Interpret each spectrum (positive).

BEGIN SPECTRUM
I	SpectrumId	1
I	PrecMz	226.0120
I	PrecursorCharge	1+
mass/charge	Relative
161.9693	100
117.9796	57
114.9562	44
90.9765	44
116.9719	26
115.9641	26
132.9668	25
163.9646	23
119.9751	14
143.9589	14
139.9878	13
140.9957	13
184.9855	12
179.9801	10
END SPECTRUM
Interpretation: Likely inorganic or metal-containing ion. Confidence 0.80. Retention 6.2 min.

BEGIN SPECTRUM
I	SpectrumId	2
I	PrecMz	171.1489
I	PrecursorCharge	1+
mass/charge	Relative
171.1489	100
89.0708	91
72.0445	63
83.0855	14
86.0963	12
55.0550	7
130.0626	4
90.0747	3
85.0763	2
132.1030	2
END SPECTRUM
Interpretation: Fragment formulas: 89.0708 C3H9N2O+, 86.0963 C5H12N+, 83.0855 C6H11+, 72.0445 C3H6NO+, 55.0550 C4H7+. C9H19N2O+; most likely C9H18N2O as [M+H]+. No structure assigned. Confidence 0.89. Retention 6.4 min.
Candidates for C9H18N2O [M+H]+, with the chance of each: 3-Cyclohexyl-1,1-dimethylurea, CN(C)C(=O)NC1CCCCC1 (28%); other (72%)

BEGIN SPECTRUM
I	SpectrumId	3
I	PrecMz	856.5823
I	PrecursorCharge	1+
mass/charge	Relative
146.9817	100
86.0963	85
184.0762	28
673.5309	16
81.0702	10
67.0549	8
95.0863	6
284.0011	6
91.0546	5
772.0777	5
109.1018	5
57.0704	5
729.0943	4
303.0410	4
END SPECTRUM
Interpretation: Assigned ions: 184.0762 C12H10NO+, 146.9817 C2H5NaO4P+, 95.0863 C7H11+, 86.0963 C5H12N+, 81.0702 C6H9+, 67.0549 C5H7+. Best ion formula, uncertain: C48H84NNaO8P+. Likely class: Glycerophospholipids. Confidence 0.52. Retention 6.4 min.

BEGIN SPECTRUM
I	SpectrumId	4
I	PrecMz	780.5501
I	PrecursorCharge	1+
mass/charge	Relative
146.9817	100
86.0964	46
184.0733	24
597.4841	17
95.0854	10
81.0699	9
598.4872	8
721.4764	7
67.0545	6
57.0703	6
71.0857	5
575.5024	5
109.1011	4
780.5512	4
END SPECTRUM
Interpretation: Fragment formulas: 146.9817 C2H5NaO4P+, 95.0854 C7H11+, 86.0964 C5H12N+, 81.0699 C6H9+. C42H80NNaO8P+; most likely C42H80NO8P as [M+Na]+. No structure assigned. Likely class: Glycerophospholipids. Confidence 0.82. Retention 5.8 min.

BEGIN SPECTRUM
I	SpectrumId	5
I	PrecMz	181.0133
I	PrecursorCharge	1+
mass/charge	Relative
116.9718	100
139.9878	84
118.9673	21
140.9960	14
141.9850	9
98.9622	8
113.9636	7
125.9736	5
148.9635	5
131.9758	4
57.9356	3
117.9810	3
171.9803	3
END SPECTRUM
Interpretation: Likely inorganic or metal-containing ion. Confidence 0.80. Retention 6.3 min.

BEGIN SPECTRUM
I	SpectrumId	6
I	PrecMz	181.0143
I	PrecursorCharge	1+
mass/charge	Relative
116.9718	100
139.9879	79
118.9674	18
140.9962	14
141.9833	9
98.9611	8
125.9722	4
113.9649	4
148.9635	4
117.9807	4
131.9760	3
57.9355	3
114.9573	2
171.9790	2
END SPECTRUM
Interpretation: Likely inorganic or metal-containing ion. Confidence 0.80. Retention 6.1 min.

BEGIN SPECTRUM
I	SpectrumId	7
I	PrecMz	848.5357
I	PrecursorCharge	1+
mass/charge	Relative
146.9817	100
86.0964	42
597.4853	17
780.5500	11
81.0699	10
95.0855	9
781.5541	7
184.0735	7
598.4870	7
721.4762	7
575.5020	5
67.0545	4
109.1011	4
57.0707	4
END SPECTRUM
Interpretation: Best ion formula, uncertain: C45H80NNaO10P+. This ion alone may not settle the call. Confidence 0.71. Retention 6.4 min.

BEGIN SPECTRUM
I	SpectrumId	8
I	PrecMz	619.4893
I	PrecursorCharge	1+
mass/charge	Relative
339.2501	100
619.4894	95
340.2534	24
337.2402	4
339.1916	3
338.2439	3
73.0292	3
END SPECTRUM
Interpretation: Best ion formula, uncertain: C36H68NaO6+. Confidence 0.61. Retention 5.9 min.

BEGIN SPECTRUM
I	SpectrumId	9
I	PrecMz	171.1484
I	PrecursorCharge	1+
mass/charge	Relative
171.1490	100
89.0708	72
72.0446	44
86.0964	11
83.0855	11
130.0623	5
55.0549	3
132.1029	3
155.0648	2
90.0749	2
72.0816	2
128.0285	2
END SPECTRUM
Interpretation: Fragments: 89.0708 C3H9N2O+, 86.0964 C5H12N+, 83.0855 C6H11+, 72.0446 C3H6NO+. C9H19N2O+; most likely C9H18N2O as [M+H]+. No structure assigned. Confidence 0.88. Retention 6.0 min.
Candidates for C9H18N2O [M+H]+, with the chance of each: 3-Cyclohexyl-1,1-dimethylurea, CN(C)C(=O)NC1CCCCC1 (30%); other (70%)

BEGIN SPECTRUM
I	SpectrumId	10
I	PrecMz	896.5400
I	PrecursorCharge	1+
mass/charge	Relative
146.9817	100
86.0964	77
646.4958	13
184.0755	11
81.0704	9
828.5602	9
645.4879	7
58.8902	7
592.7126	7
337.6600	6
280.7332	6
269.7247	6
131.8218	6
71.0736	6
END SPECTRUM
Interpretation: Small ions: 86.0964 C5H12N+, 81.0704 C6H9+. No formula scored well. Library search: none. Retention 6.1 min.

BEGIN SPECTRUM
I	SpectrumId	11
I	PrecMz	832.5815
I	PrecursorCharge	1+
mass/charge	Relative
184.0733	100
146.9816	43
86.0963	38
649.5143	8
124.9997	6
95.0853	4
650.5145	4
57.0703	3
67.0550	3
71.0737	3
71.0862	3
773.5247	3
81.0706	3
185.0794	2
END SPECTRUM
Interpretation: Peaks explained: 146.9816 C2H5NaO4P+, 95.0853 C7H11+, 86.0963 C5H12N+. Best ion formula, uncertain: C46H84NNaO8P+. Likely class: Glycerophospholipids. Confidence 0.81. Retention 6.4 min.

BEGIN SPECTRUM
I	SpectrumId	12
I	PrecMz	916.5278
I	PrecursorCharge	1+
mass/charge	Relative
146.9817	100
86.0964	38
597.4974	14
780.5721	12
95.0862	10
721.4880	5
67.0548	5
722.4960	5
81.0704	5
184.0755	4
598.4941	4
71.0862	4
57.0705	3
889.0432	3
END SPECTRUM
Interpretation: Small ions: 95.0862 C7H11+, 86.0964 C5H12N+, 67.0548 C5H7+. No formula scored well. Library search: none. Retention 6.2 min.

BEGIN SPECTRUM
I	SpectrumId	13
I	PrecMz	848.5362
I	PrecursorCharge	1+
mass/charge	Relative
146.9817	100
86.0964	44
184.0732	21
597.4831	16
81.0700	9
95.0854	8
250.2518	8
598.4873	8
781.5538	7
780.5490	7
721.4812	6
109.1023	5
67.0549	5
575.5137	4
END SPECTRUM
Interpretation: Best ion formula, uncertain: C45H80NNaO10P+. A better scan would help confirm this. Confidence 0.65. Retention 6.0 min.
Candidates for C45H80NO10P [M+Na]+, with the chance of each: CCCCCCCCCCCCCCCCC(=O)OC(COC(=O)CCCC=CCC1C=CC(=O)C1C=CC(O)CCCCC)COP(=O)([O-])OCC[N+](C)(C)C (7%); CCCCCCCCCCCCCCCCC(=O)OCC(COP(=O)([O-])OCC[N+](C)(C)C)OC(=O)CCCC=CCC1C=CC(=O)C1C=CC(O)CCCCC (4%); other (89%)

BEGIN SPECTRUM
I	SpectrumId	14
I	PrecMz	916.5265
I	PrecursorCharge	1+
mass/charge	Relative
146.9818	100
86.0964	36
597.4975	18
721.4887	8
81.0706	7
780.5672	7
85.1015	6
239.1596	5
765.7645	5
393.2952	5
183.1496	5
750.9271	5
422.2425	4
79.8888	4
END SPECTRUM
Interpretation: Small ions: 86.0964 C5H12N+, 85.1015 C6H13+, 81.0706 C6H9+. Commonly read as 86.0964 (leucine or isoleucine immonium), though other structures fit. No formula scored well. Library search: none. Retention 6.0 min.

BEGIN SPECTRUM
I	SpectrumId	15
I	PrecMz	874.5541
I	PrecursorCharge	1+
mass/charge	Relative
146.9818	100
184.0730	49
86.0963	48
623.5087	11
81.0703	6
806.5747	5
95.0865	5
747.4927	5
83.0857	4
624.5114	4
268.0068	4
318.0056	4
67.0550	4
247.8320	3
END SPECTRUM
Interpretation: Small ions: 86.0963 C5H12N+, 81.0703 C6H9+. No formula scored well. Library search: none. Retention 6.0 min.

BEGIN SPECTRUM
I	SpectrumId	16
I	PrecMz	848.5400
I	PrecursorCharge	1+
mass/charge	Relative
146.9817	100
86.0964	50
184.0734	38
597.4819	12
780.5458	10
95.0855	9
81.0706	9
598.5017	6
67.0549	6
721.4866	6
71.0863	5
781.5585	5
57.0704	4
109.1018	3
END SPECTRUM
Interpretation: Best ion formula, uncertain: C45H80NNaO10P+. This ion alone may not settle the call. Confidence 0.73. Retention 5.9 min.

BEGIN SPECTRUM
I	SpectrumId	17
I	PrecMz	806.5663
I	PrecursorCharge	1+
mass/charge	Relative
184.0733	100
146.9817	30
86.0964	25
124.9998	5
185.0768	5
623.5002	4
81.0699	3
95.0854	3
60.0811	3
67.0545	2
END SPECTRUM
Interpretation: Assigned ions: 146.9817 C2H5NaO4P+, 86.0964 C5H12N+. Best ion formula, uncertain: C44H82NNaO8P+. Likely class: Glycerophospholipids. Confidence 0.60. Retention 6.5 min.

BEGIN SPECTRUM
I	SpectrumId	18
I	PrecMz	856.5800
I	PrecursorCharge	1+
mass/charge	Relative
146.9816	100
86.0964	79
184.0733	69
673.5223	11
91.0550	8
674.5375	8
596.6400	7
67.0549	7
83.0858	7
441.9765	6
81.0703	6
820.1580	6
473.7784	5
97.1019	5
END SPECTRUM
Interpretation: Fragments: 673.5223 C45H69O4+, 146.9816 C2H5NaO4P+, 86.0964 C5H12N+. Tentatively the lipid PC 40:6 (C48H84NO8P, [M+Na]+). Confidence 0.51. Retention 6.1 min.

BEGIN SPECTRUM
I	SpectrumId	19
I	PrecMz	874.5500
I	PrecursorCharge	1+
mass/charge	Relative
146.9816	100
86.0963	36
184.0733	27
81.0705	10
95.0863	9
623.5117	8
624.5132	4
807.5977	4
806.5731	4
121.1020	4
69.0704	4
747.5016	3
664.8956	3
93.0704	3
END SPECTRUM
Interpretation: Small ions: 95.0863 C7H11+, 86.0963 C5H12N+, 81.0705 C6H9+. No formula scored well. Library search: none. Retention 6.2 min.

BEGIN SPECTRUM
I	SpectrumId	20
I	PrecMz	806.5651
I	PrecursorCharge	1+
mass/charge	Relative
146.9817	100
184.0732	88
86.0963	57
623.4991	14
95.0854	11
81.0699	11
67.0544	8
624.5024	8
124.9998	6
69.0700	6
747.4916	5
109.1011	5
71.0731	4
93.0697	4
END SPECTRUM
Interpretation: Main product ions: 146.9817 C2H5NaO4P+, 95.0854 C7H11+, 86.0963 C5H12N+, 81.0699 C6H9+, 69.0700 C5H9+, 67.0544 C5H7+. Best ion formula, uncertain: C44H82NNaO8P+. Likely class: Glycerophospholipids. Confidence 0.60. Retention 5.8 min.

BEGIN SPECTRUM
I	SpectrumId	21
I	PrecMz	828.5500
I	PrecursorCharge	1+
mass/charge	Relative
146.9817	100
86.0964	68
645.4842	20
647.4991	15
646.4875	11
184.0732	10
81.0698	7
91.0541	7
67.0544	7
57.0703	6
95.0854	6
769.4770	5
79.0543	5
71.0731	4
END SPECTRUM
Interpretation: Assigned ions: 146.9817 C2H5NaO4P+, 91.0541 C7H7+, 86.0964 C5H12N+, 81.0698 C6H9+. C46H80NNaO8P+; most likely C46H80NO8P as [M+Na]+. No structure assigned. Likely class: Glycerophospholipids. Confidence 0.82. Retention 5.9 min.

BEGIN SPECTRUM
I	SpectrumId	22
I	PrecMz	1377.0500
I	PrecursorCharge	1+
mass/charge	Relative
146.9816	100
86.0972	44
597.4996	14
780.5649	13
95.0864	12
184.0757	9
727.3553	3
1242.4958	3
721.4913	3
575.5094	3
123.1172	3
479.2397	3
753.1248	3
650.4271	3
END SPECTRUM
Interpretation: Small ions: 95.0864 C7H11+, 86.0972 C5H12N+. No formula scored well. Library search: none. Retention 6.1 min.

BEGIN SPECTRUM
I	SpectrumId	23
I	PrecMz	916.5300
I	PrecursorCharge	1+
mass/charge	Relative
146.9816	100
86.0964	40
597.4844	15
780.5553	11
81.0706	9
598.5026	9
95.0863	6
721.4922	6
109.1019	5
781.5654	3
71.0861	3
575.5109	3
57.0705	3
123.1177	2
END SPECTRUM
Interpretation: Small ions: 95.0863 C7H11+, 86.0964 C5H12N+, 81.0706 C6H9+. Commonly read as 86.0964 (leucine or isoleucine immonium), though other structures fit. No formula scored well. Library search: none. Retention 6.3 min.

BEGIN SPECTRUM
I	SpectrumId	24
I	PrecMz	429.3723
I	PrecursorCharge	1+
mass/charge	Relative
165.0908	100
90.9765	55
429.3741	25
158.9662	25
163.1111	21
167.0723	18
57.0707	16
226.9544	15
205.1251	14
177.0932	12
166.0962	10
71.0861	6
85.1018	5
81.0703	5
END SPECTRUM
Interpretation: Assigned ions: 165.0908 C10H13O2+, 163.1111 C11H15O+, 57.0707 C4H9+. C29H49O2+; most likely C29H48O2 as [M+H]+. No structure assigned. Retention 6.5 min.

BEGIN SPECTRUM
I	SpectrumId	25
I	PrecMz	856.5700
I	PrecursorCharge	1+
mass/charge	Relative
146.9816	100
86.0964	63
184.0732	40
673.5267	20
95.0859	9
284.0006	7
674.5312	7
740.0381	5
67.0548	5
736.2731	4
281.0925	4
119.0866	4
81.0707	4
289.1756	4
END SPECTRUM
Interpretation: Small ions: 95.0859 C7H11+, 86.0964 C5H12N+. No formula scored well. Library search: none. Retention 6.2 min.

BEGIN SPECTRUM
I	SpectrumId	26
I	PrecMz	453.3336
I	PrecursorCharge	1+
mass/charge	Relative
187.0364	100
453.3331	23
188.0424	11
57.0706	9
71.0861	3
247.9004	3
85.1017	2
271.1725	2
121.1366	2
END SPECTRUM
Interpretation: C28H46NaO3+; most likely C28H46O3 as [M+Na]+. No structure assigned. This ion alone may not settle the call. Confidence 0.71. Retention 6.3 min.

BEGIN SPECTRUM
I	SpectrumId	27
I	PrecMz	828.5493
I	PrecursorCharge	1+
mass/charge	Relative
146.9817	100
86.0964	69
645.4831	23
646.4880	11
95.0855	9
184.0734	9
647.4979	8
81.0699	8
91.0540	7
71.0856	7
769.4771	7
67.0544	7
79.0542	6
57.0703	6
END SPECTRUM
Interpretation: Fragment formulas: 146.9817 C2H5NaO4P+, 95.0855 C7H11+, 91.0540 C7H7+, 86.0964 C5H12N+, 81.0699 C6H9+, 71.0856 C5H11+. C46H80NNaO8P+; most likely C46H80NO8P as [M+Na]+. No structure assigned. Likely class: Glycerophospholipids. Confidence 0.82. Retention 6.6 min.

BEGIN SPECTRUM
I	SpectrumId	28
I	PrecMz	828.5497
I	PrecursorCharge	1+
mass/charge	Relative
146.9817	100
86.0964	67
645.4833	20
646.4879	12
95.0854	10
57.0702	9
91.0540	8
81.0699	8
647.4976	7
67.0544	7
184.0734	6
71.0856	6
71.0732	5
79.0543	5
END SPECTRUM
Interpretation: Peaks explained: 146.9817 C2H5NaO4P+, 95.0854 C7H11+, 86.0964 C5H12N+. C46H80NNaO8P+; most likely C46H80NO8P as [M+Na]+. No structure assigned. Likely class: Glycerophospholipids. Confidence 0.82. Retention 6.2 min.

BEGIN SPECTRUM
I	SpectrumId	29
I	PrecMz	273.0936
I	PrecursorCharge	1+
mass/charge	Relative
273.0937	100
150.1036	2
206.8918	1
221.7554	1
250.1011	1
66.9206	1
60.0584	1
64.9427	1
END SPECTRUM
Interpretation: Best ion formula, uncertain: C10H18NaO7+. This ion alone may not settle the call. Retention 6.5 min.

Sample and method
Species: Homo sapiens
MS platform: Q Exactive
Preparation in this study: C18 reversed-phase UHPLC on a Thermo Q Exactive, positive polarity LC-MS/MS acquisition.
Study design: Untargeted metabolomics of human plasma and stool samples to study the effect of sleep and circadian disruption. Runs include plasma and stool samples plus solvent blanks, methanol QC and standard mix runs.
Method: C18 RP-UHPLC, positive mode, Q Exactive
Material: blood plasma
Data set: ONR HumanStudy
Tags: Sleep
Repository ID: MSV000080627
